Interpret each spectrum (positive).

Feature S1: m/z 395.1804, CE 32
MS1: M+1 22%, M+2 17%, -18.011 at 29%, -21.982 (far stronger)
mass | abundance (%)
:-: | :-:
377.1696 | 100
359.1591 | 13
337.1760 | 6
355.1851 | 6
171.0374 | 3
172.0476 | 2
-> Tentative formulas, best first: C17H28N2NaO7+ 0.35. Precursor loses H2O to 377.1696, 2 H2O to 359.1591. It comes off at 696 s.

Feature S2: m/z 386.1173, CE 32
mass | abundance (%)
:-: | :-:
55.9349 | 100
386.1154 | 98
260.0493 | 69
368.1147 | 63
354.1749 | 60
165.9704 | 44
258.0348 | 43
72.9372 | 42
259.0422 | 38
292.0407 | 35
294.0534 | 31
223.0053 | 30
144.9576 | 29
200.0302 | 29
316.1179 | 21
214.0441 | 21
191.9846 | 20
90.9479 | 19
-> Likely iron adduct ion: FeC17H29NO3Cl+. It comes off at 696 s.

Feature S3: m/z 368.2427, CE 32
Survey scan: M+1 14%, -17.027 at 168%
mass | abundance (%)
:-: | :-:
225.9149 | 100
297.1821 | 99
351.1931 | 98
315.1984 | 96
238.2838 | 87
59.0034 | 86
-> Best ion formula, uncertain: C20H34NO5+. It comes off at 696 s.

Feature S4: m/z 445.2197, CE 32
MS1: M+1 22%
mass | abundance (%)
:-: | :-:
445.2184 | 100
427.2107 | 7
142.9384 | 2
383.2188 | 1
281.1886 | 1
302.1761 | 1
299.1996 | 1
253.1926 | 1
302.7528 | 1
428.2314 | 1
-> Best ion formula, uncertain: C23H34NaO7+. It comes off at 697 s.
Peak assignments: 281.1886: C18H26NaO+ | 383.2188: C22H32NaO4+ loss of CH2O3 | 427.2107: C23H32NaO6+ loss of H2O | 445.2184: C23H34NaO7+ precursor

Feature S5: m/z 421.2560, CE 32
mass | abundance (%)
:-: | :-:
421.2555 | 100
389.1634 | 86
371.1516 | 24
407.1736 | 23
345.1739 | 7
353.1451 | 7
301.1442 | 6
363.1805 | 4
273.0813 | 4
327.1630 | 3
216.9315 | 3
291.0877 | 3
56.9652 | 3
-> Best ion formula, uncertain: C22H38NaO6+. A better scan would help confirm this. Some main peaks are unassigned, so the spectrum may be mixed. The spectrum may be mixed. It comes off at 697 s.

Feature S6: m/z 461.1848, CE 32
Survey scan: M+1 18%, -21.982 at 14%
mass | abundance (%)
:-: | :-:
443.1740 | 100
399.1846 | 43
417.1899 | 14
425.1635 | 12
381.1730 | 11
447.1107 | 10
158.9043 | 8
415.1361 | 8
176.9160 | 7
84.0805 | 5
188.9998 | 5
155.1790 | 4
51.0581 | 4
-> Tentative formulas, best first: C22H29N4O5S+ 0.22. Precursor loses H2O to 443.1740, 2 H2O to 425.1635. Fragments with one fitting formula: 84.0805 C5H10N+. It comes off at 698 s.

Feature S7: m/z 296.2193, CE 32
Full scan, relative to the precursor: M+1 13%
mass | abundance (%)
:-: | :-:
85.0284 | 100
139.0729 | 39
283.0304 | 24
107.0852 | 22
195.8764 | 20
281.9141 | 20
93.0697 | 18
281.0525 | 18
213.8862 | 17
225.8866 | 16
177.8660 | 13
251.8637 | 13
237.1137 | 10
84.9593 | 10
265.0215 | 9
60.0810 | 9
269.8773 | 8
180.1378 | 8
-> Likely inorganic or metal-containing ion. A better scan would help confirm this. It comes off at 698 s.

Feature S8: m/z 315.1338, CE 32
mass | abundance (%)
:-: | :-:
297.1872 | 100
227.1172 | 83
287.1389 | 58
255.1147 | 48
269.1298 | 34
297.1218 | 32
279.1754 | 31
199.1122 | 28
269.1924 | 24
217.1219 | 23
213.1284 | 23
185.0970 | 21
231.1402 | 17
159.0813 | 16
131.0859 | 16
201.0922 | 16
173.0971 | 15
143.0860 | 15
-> Best ion formula, uncertain: C17H19N2O4+. A better scan would help confirm this. The spectrum may be mixed. It comes off at 698 s.
Peak assignments: 131.0859: C10H11+ | 143.0860: C11H11+ | 159.0813: C11H11O+ | 173.0971: C12H13O+ | 185.0970: C13H13O+ | 199.1122: C14H15O+ | 201.0922: C13H13O2+ | 213.1284: C15H17O+ | 217.1219: C14H17O2+ loss of C3H2N2O2 | 227.1172: C14H15N2O+ loss of C3H4O3 | 287.1389: C16H19N2O3+ loss of CO

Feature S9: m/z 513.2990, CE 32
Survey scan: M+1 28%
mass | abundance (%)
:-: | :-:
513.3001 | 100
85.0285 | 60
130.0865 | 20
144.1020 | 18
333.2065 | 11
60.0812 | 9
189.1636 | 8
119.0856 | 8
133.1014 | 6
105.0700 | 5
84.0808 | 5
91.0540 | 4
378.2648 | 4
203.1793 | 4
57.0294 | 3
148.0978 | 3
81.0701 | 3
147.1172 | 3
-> Tentative formulas, best first: C26H45N2O6S+ 0.59. Assuming C26H45N2O6S+: fragment formulas: 378.2648 C22H36NO4+, 333.2065 C20H29O4+, 203.1793 C15H23+, 189.1636 C14H21+, 148.0978 C6H14NO3+, 147.1172 C11H15+, 144.1020 C7H14NO2+, 133.1014 C10H13+, 130.0865 C6H12NO2+, 119.0856 C9H11+, 105.0700 C8H9+, 91.0540 C7H7+, 85.0285 C4H5O2+, 84.0808 C5H10N+, 81.0701 C6H9+, 60.0812 C3H10N+. It comes off at 698 s.

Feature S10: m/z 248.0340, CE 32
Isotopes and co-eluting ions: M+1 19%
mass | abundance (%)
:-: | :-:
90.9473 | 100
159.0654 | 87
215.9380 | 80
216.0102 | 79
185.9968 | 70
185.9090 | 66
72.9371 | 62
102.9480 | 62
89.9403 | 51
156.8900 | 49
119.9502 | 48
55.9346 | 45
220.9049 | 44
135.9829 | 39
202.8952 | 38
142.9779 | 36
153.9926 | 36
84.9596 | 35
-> Likely inorganic or metal-containing ion. It comes off at 698 s.

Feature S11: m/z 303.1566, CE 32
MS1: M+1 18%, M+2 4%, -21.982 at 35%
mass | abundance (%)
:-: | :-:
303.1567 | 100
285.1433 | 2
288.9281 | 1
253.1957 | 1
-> Best ion formula, uncertain: C16H24NaO4+. A better scan would help confirm this. It comes off at 699 s.

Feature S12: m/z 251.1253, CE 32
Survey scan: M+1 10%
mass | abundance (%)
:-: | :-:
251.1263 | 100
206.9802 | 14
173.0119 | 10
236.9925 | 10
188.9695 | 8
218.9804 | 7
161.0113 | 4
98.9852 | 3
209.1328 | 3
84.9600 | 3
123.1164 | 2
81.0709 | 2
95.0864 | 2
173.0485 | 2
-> The ion is C12H20NaO4+. This ion alone may not settle the call. It comes off at 699 s.

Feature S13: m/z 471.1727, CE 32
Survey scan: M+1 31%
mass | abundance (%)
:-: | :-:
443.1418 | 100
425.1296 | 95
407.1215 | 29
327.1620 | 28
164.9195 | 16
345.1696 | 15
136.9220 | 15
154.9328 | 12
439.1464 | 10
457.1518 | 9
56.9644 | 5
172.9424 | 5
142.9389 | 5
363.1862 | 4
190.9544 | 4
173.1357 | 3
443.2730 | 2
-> Precursor loses C2H4 to 443.1418, CH4O to 439.1464. It comes off at 699 s.

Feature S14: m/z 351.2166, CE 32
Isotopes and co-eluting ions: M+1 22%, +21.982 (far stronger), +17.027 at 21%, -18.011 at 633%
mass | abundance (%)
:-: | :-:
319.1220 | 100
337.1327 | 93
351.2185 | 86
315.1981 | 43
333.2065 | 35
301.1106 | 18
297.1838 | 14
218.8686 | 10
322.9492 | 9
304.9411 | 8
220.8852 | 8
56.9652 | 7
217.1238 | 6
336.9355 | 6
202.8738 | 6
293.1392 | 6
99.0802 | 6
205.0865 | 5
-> Likely formula C20H30O5 ([M+H]+, ion C20H31O5+). Some main peaks are unassigned, so the spectrum may be mixed. It comes off at 700 s.

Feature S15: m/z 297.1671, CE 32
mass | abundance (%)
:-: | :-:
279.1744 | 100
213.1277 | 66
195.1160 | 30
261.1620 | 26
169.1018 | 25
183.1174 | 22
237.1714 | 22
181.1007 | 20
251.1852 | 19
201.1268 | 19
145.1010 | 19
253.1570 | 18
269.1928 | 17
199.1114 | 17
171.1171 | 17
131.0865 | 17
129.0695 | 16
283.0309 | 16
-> Best ion formula, uncertain: C14H26NaO5+. This ion alone may not settle the call. The spectrum may be mixed. It comes off at 700 s.

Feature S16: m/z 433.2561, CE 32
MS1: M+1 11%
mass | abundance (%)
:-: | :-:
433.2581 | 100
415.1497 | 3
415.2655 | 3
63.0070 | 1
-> Best ion formula, uncertain: C23H38NaO6+. A better scan would help confirm this. It comes off at 700 s.

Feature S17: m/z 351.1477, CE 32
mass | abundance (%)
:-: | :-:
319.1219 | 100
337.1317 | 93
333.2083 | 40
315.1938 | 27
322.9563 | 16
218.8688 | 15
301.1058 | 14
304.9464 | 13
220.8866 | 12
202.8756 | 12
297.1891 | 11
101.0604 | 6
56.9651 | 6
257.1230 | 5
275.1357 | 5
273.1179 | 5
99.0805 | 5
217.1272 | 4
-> Precursor loses CH4O to 319.1219. Fragments with one fitting formula: 101.0604 C5H9O2+. The spectrum may be mixed. It comes off at 700 s.

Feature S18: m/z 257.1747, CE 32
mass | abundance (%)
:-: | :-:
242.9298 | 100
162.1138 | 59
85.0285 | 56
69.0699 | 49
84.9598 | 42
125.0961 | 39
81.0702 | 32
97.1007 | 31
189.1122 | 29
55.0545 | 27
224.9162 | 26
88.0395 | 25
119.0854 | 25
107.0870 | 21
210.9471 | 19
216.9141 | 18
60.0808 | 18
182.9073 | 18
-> Best ion formula, uncertain: C14H25O4+. The spectrum may be mixed. It comes off at 701 s.

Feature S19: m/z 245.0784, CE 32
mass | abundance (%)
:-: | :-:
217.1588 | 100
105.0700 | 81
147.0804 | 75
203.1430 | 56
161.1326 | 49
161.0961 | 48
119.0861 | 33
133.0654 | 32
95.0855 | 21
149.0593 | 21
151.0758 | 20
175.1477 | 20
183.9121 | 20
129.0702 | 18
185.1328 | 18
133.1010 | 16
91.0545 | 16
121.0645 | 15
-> Likely formula C12H14O4 ([M+Na]+, ion C12H14NaO4+). This ion alone may not settle the call. The spectrum may be mixed. It comes off at 701 s.
Peak assignments: 91.0545: C7H7+ | 95.0855: C7H11+ | 105.0700: C8H9+ | 119.0861: C9H11+ | 121.0645: C8H9O+ | 129.0702: C10H9+ | 133.0654: C9H9O+ | 133.1010: C10H13+ | 147.0804: C10H11O+ loss of C2H3NaO3 | 149.0593: C9H9O2+ loss of C3H5NaO2 | 151.0758: C9H11O2+ loss of C3H3NaO2 | 161.0961: C11H13O+ loss of CHNaO3

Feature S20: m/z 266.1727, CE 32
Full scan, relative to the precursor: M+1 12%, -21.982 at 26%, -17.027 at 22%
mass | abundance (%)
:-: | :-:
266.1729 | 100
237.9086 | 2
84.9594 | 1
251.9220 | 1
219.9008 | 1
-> The ion is C13H25NNaO3+. This ion alone may not settle the call. It comes off at 702 s.

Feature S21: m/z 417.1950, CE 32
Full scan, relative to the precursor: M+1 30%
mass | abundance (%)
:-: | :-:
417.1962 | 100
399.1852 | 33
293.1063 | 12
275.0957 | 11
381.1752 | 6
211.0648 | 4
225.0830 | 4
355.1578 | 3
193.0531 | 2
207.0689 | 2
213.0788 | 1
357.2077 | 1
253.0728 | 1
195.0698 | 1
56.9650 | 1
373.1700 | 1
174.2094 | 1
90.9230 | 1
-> Tentative formulas, best first: C21H29N4O3S+ 0.14. Precursor loses H2O to 399.1852, 2 H2O to 381.1752. It comes off at 702 s.

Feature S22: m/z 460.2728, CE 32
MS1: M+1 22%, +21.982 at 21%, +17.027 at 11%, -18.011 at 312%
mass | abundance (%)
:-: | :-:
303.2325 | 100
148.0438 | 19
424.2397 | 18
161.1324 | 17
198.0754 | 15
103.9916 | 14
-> Best ion formula, uncertain: C23H42NO6S+. This ion alone may not settle the call. It comes off at 702 s.
Peak assignments: 148.0438: C5H10NO2S+ | 161.1324: C12H17+ | 198.0754: C9H12NO4+ | 303.2325: C20H31O2+

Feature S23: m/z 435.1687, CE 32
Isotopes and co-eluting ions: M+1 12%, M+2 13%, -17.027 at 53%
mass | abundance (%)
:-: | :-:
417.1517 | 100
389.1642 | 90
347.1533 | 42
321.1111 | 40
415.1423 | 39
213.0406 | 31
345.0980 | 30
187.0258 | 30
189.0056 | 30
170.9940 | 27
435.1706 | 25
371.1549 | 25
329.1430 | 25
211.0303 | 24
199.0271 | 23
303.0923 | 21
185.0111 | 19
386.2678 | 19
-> Precursor loses CH2O2 to 389.1642. It comes off at 702 s.

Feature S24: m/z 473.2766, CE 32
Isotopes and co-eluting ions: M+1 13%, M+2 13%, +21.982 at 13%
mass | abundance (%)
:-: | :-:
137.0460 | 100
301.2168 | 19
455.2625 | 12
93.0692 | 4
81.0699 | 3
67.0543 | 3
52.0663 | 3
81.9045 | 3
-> Tentative formulas, best first: C25H37N4O5+ 0.12. Fragments with one fitting formula: 137.0460 C5H5N4O+. It comes off at 702 s.

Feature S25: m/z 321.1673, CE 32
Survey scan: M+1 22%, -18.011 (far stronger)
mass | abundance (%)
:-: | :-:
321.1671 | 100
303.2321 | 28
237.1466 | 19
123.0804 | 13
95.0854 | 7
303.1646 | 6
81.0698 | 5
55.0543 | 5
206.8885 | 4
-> Likely formula C16H26O5 ([M+Na]+, ion C16H26NaO5+). It comes off at 702 s.
Peak assignments: 55.0543: C4H7+ | 81.0698: C6H9+ | 95.0854: C7H11+ | 123.0804: C8H11O+ | 237.1466: C12H22NaO3+ loss of C4H4O2 | 321.1671: C16H26NaO5+ precursor

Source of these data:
Mass spectrometer: Thermo Q Exactive HF-X Orbitrap
This injection: run type: pooled QC; chromatography: Reversed phase; Acquity UPLC HSS T3 C18 (100 x 2.1mm, 1.8um); material: Seminal plasma
Dataset: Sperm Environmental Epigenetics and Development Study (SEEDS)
